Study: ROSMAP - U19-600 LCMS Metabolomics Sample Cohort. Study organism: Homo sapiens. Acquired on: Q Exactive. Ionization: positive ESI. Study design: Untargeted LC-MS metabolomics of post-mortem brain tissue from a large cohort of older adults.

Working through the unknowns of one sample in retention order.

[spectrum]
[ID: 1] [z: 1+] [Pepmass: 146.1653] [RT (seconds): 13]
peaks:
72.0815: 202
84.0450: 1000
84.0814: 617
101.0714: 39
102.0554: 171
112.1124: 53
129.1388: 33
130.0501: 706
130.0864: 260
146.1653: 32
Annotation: The ion is C7H20N3+. Some main peaks are unassigned, so the spectrum may be mixed.

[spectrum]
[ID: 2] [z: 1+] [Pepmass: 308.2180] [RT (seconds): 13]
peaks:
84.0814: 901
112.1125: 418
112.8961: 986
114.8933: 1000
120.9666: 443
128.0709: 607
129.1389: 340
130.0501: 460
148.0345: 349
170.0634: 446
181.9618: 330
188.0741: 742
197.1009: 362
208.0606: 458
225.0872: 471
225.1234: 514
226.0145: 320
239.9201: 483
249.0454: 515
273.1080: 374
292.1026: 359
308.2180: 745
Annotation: Best ion formula, uncertain: C13H30N3O5+. Some main peaks are unassigned, so the spectrum may be mixed.

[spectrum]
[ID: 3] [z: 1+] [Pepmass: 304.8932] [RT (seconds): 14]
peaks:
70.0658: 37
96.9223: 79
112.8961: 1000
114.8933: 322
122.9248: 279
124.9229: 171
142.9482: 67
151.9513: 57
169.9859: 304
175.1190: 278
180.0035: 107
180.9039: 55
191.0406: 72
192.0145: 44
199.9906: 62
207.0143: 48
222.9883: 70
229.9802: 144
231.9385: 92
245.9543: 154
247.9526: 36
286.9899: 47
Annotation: Reads as inorganic or metal-containing ion. A better scan would help confirm this. Estimated probability 0.78.

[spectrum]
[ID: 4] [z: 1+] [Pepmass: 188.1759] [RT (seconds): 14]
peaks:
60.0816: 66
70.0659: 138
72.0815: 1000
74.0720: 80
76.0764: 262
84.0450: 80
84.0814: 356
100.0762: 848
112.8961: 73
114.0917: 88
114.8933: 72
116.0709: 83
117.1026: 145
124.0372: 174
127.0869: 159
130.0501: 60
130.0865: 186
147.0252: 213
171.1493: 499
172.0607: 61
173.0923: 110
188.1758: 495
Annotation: Likely N1-Acetylspermidine, CC(=O)NCCCNCCCCN (C9H21N3O, [M+H]+). Class: Carboximidic acids and derivatives. Estimated probability 0.76.
Peaks:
- 60.0816 = C3H10N+
- 70.0659 = C4H8N+
- 72.0815 = C4H10N+
- 76.0764 = C3H10NO+
- 84.0450 = C4H6NO+
- 84.0814 = C5H10N+
- 100.0762 = C5H10NO+ loss of C4H12N2
- 114.0917 = C6H12NO+ loss of C3H10N2
- 117.1026 = C5H13N2O+ loss of C4H9N
- 171.1493 = C9H19N2O+ loss of NH3
- 188.1758 = precursor
Structure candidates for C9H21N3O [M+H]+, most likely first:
- N1-Acetylspermidine, CC(=O)NCCCNCCCCN (0.76)
- N8-Acetylspermidine, CC(=O)NCCCCNCCCN (0.03)
- not listed (0.21)

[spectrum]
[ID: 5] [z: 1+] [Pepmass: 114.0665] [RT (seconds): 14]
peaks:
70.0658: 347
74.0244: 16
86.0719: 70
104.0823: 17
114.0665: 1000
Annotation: The ion is C4H8N3O+.

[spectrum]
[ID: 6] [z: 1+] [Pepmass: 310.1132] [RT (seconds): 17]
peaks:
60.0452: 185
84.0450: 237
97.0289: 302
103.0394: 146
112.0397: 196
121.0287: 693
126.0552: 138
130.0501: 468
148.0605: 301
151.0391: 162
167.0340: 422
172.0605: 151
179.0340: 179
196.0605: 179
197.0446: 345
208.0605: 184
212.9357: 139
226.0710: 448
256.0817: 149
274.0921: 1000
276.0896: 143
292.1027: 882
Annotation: [M+H]+ of C11H19NO9; best candidate, uncertain: N-acetylneuraminate, CC(=O)NC1C(O)CC(O)(C(=O)O)OC1C(O)C(O)CO. Class: Organooxygen compounds. Estimated probability 0.62.
Peaks:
- 60.0452 = C2H6NO+
- 84.0450 = C4H6NO+
- 97.0289 = C5H5O2+
- 103.0394 = C4H7O3+
- 112.0397 = C5H6NO2+
- 121.0287 = C7H5O2+
- 126.0552 = C6H8NO2+
- 130.0501 = C5H8NO3+
- 148.0605 = C5H10NO4+
- 151.0391 = C8H7O3+
- 167.0340 = C8H7O4+
- 172.0605 = C7H10NO4+
- 179.0340 = C9H7O4+
- 196.0605 = C9H10NO4+
- 197.0446 = C9H9O5+
- 208.0605 = C10H10NO4+
- 226.0710 = C10H12NO5+ loss of CH8O4
- 256.0817 = C11H14NO6+ loss of 3 H2O
- 274.0921 = C11H16NO7+ loss of 2 H2O
- 292.1027 = C11H18NO8+ loss of H2O
Structure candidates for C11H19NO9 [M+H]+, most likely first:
- N-acetylneuraminate, CC(=O)NC1C(O)CC(O)(C(=O)O)OC1C(O)C(O)CO (0.62)
- Aceneuramic acid, CC(=O)NC(C(O)CC(=O)C(=O)O)C(O)C(O)C(O)CO (0.08)
- CC(=O)NC(C(O)C(O)CO)C1OC(O)(C(=O)O)CC1O (0.04)
- CC(=O)NC1C(O)CC2(OC1C(O)C(O)CO)OC2(O)O (0.03)
- not listed (0.23)

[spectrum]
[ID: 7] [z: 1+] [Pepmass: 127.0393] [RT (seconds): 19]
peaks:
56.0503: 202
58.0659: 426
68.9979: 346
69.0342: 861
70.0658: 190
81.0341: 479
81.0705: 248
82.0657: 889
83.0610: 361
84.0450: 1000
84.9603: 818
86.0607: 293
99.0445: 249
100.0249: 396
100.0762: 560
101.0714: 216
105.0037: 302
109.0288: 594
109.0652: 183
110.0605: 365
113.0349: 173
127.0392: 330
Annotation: Precursor loses H2O to 109.0288, CO to 99.0445, CH2O2 to 81.0341. Small ions: 113.0349 C4H5N2O2+, 109.0288 C6H5O2+, 99.0445 C5H7O2+, 81.0341 C5H5O+. No formula scored well. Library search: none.

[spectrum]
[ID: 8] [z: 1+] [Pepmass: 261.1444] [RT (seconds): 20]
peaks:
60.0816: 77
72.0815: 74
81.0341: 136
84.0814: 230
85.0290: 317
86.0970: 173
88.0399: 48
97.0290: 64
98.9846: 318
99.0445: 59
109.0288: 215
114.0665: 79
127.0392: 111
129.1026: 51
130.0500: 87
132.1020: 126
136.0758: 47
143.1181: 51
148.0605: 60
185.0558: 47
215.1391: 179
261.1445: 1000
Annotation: Ion C11H21N2O5+, likely [M+H]+ of C11H20N2O5; structure open. A better scan would help confirm this. Estimated probability 0.72.
Peaks:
- 60.0816 = C3H10N+
- 72.0815 = C4H10N+
- 81.0341 = C5H5O+
- 84.0814 = C5H10N+
- 85.0290 = C4H5O2+
- 86.0970 = C5H12N+
- 88.0399 = C3H6NO2+
- 97.0290 = C5H5O2+
- 99.0445 = C5H7O2+
- 109.0288 = C6H5O2+
- 127.0392 = C6H7O3+
- 129.1026 = C6H13N2O+
- 130.0500 = C5H8NO3+
- 132.1020 = C6H14NO2+
- 136.0758 = C8H10NO+
- 143.1181 = C7H15N2O+
- 148.0605 = C5H10NO4+
- 215.1391 = C10H19N2O3+ loss of CH2O2
- 261.1445 = precursor

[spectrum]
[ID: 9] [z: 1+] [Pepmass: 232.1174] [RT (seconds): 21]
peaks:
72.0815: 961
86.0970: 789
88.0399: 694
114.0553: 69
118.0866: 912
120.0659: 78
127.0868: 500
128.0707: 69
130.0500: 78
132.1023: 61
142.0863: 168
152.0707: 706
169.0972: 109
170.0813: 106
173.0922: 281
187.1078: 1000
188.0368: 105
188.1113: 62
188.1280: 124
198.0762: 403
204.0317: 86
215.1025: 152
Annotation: Ion C10H18NO5+, likely [M+H]+ of C10H17NO5; structure open. Class: Carboxylic acids and derivatives. Estimated probability 0.94.
Peaks:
- 72.0815 = C4H10N+
- 86.0970 = C5H12N+
- 88.0399 = C3H6NO2+
- 114.0553 = C5H8NO2+
- 118.0866 = C5H12NO2+
- 120.0659 = C4H10NO3+
- 128.0707 = C6H10NO2+
- 130.0500 = C5H8NO3+
- 132.1023 = C6H14NO2+
- 142.0863 = C7H12NO2+ loss of C3H6O3
- 152.0707 = C8H10NO2+ loss of C2H8O3
- 170.0813 = C8H12NO3+ loss of C2H6O2
- 188.1280 = C9H18NO3+ loss of CO2
- 198.0762 = C9H12NO4+ loss of CH6O

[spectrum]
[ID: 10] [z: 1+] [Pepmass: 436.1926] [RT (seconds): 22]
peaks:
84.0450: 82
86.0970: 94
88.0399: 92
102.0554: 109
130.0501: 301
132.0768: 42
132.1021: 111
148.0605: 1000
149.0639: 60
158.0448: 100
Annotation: Small ions: 132.1021 C6H14NO2+, 130.0501 C5H8NO3+, 102.0554 C4H8NO2+, 88.0399 C3H6NO2+, 86.0970 C5H12N+, 84.0450 C4H6NO+. No formula scored well. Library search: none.

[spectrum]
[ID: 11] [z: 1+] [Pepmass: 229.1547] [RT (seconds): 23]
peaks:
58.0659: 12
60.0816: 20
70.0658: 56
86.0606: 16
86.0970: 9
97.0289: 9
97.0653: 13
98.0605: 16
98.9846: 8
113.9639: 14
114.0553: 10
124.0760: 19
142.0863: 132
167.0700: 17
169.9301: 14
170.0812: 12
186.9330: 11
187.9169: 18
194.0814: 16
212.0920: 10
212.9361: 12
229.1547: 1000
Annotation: Ion C11H21N2O3+, likely [M+H]+ of C11H20N2O3; structure open. Estimated probability 0.78.
Peaks:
- 58.0659 = C3H8N+
- 60.0816 = C3H10N+
- 70.0658 = C4H8N+
- 86.0606 = C4H8NO+
- 86.0970 = C5H12N+
- 97.0289 = C5H5O2+
- 97.0653 = C6H9O+
- 98.0605 = C5H8NO+
- 114.0553 = C5H8NO2+
- 124.0760 = C7H10NO+
- 142.0863 = C7H12NO2+ loss of C4H9NO
- 170.0812 = C8H12NO3+ loss of C3H9N
- 229.1547 = precursor

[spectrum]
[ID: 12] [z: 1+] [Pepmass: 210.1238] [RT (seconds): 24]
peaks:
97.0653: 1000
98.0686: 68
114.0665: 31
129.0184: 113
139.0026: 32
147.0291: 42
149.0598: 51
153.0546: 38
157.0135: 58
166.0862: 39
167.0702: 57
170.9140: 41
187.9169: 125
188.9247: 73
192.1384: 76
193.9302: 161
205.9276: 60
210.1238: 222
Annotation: Best ion formula, uncertain: C10H16N3O2+. Estimated probability 0.81.
Peaks:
- 97.0653 = C6H9O+
- 149.0598 = C9H9O2+ loss of CH7N3
- 210.1238 = precursor

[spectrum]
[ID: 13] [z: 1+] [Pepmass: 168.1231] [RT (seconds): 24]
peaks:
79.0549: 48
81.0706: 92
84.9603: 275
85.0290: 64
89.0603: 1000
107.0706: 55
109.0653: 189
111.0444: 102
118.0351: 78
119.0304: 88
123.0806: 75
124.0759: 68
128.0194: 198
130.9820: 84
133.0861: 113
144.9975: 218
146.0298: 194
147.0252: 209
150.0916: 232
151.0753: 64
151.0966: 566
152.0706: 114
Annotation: Likely Triethylene glycol, OCCOCCOCCO (C6H14O4, [M+NH4]+).

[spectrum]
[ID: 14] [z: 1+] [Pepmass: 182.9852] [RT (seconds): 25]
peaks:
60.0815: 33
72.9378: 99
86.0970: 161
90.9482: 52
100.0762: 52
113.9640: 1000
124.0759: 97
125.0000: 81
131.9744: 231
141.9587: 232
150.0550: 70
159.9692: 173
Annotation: Reads as inorganic or metal-containing ion. Estimated probability 0.80.

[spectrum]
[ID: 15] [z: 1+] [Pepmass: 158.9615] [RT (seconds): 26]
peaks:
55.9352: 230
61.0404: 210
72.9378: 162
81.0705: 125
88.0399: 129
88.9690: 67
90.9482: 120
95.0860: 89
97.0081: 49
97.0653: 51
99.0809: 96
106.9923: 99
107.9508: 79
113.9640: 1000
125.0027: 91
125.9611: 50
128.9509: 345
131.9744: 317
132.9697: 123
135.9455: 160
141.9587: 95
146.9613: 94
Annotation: Reads as inorganic or metal-containing ion. Estimated probability 0.80.

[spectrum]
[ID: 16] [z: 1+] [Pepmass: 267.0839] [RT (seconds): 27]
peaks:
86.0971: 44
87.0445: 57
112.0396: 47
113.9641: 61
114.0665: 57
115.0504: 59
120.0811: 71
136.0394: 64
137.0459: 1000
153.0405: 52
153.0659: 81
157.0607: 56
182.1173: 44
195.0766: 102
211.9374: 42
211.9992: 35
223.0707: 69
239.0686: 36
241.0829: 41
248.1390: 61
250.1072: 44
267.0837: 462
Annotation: Best ion formula, uncertain: C11H16NaO6+. This ion alone may not settle the call. Estimated probability 0.85.
Peaks:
- 87.0445 = C4H7O2+
- 137.0459 = C4H9O5+
- 153.0405 = C4H9O6+
- 267.0837 = precursor

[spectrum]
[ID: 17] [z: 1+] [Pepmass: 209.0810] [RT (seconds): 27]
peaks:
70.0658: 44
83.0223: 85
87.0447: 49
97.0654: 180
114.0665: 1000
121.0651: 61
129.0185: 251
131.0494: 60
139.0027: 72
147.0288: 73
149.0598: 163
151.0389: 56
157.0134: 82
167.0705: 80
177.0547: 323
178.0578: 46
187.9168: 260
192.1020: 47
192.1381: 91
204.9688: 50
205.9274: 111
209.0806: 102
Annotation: The ion is C11H13O4+. A better scan would help confirm this.

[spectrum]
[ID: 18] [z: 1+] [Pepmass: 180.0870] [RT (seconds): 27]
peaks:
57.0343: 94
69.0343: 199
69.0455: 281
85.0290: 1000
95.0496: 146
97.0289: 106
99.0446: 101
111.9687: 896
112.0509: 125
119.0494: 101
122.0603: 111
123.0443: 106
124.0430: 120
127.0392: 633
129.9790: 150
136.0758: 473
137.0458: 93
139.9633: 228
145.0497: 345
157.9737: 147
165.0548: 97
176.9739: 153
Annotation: Ion C6H14NO5+, likely [M+NH4]+ of C6H10O5; structure open.

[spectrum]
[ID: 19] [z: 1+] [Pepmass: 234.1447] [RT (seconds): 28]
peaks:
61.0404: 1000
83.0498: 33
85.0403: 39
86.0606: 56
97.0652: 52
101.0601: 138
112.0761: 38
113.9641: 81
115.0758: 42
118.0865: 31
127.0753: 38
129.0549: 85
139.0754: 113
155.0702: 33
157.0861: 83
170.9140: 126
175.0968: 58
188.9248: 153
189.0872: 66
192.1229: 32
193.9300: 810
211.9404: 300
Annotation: Small ions: 157.0861 C8H13O3+, 129.0549 C6H9O3+, 101.0601 C5H9O2+, 97.0652 C6H9O+, 86.0606 C4H8NO+. No formula scored well. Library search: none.

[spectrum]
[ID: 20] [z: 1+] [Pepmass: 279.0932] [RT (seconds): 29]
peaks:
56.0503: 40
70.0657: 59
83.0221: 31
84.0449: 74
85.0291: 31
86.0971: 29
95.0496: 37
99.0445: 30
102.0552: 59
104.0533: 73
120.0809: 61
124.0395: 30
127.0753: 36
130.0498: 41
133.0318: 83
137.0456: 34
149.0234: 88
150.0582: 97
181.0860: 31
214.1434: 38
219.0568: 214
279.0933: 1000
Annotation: Small ions: 127.0753 C7H11O2+, 124.0395 C6H6NO2+, 86.0971 C5H12N+, 84.0449 C4H6NO+, 70.0657 C4H8N+. Possible markers: 84.0449 (glutamate or glutamine fragment), 70.0657 (proline immonium). No formula scored well. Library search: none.

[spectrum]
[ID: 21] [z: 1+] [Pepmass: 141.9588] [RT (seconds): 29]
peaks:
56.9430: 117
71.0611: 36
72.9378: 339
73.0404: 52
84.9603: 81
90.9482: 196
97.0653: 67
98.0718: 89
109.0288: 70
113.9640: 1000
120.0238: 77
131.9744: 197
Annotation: Reads as inorganic or metal-containing ion. Estimated probability 0.80.

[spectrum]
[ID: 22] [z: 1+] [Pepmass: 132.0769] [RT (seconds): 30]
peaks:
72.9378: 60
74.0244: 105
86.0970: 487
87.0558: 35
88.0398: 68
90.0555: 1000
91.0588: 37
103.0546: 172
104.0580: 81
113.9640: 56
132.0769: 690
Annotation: Likely Creatine, CN(CC(=O)O)C(=N)N (C4H9N3O2, [M+H]+). Class: Carboxylic acids and derivatives. Estimated probability 0.85.
Peaks:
- 74.0244 = C2H4NO2+ loss of C2H6N2
- 88.0398 = C3H6NO2+ loss of CH4N2
- 90.0555 = C3H8NO2+ loss of CH2N2
- 132.0769 = precursor
Structure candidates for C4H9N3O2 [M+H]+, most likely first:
- Creatine, CN(CC(=O)O)C(=N)N (0.85)
- not listed (0.15)
